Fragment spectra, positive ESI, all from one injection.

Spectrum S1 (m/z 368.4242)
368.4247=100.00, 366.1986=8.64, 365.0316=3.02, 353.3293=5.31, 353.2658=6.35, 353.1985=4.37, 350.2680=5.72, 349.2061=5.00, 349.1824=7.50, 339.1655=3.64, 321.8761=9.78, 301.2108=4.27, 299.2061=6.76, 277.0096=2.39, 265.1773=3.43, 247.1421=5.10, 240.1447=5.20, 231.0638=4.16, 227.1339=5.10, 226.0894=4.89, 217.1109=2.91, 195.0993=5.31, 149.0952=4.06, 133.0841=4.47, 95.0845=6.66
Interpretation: Best ion formula, uncertain: C25H54N+. This scan alone may not settle the call. RT 588 s.

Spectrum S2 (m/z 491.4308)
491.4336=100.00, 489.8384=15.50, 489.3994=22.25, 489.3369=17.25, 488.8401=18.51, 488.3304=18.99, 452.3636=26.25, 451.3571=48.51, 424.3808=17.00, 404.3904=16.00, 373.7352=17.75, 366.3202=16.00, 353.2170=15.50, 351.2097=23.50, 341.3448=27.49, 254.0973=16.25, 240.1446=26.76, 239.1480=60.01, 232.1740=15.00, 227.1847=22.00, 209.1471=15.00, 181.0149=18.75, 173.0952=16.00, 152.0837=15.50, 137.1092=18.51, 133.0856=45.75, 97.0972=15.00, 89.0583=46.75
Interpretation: Best ion formula, uncertain: C28H59O6+. This scan alone may not settle the call. Much of the strong signal is not assigned to this ion. RT 532 s.

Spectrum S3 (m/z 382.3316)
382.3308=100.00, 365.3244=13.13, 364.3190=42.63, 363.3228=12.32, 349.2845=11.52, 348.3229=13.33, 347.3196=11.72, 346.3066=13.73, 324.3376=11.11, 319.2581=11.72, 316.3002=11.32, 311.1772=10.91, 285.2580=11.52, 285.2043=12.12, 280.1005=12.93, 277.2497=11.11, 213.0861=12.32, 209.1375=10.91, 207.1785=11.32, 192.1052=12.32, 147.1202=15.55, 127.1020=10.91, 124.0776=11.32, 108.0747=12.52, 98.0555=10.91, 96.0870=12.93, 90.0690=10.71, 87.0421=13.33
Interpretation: Best ion formula, uncertain: C23H44NO3+. RT 448 s.

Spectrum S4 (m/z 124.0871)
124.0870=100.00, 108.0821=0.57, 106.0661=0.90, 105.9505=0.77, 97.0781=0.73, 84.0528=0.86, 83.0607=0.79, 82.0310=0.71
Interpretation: Best ion formula, uncertain: C6H10N3+. RT 597 s.

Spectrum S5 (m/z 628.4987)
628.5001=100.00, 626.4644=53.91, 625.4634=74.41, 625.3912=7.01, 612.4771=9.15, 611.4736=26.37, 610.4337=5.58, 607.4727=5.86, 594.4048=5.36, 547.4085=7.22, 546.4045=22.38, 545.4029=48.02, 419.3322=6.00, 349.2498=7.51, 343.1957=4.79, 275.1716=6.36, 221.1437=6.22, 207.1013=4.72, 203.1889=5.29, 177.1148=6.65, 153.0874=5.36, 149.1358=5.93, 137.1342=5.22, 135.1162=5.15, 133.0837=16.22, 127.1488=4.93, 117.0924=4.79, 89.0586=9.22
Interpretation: Best ion formula, uncertain: C32H70NO10+. This scan alone may not settle the call. Much of the strong signal is not assigned to this ion. RT 453 s.

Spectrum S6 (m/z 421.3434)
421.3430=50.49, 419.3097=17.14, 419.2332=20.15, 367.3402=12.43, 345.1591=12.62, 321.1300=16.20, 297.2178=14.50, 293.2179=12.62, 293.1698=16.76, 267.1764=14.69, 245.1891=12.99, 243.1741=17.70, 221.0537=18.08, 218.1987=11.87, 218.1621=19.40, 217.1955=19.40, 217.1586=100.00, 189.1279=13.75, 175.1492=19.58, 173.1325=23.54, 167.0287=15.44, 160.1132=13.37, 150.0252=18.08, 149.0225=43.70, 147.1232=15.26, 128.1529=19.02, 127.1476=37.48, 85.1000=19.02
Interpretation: Small ions: 173.1325 C13H17+, 147.1232 C5H15N4O+, 127.1476 C9H19+. RT 540 s.

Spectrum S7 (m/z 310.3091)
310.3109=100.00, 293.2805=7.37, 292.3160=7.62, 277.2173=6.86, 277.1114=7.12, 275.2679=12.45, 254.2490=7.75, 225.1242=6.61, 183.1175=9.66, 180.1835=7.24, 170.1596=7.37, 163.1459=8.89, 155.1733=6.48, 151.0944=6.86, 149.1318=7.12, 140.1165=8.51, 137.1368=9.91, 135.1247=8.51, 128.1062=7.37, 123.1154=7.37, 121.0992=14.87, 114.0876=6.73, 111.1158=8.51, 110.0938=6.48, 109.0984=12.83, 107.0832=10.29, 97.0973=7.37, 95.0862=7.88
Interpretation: Best ion formula, uncertain: C20H40NO+. This scan alone may not settle the call. RT 490 s.

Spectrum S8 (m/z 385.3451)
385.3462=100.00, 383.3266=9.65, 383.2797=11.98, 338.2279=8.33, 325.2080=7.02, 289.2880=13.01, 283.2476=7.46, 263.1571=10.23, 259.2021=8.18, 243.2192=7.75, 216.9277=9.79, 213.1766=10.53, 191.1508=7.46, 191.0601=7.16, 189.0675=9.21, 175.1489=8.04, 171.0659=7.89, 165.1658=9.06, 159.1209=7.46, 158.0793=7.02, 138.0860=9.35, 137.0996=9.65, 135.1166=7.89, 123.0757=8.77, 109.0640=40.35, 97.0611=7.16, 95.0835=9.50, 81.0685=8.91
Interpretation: Best ion formula, uncertain: C27H45O+. This scan alone may not settle the call. RT 585 s.

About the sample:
Listed for the study as a whole: Homo sapiens, environmental samples
Acquired on: maXis
Preparation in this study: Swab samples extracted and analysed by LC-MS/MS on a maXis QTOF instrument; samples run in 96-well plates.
Material: house wall surface
Project: Amazon skin and environmental samples
Tags: Amazon, skin, environment
